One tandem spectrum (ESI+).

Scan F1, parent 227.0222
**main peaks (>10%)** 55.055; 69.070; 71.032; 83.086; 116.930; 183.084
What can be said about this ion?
Likely siloxane background ion. This scan alone may not settle the call. Estimated probability 0.93. Eluted at 0.2 min.

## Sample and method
MS platform: Q Exactive HF
Preparation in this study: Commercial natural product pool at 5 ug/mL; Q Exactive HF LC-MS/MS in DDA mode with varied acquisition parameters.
Dose: 5 ug/mL
Method: DDA, Top 10
Material: commercial natural products pool
Project: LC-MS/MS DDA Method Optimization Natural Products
Tags: Natural compounds, Parameters, DDA
Repository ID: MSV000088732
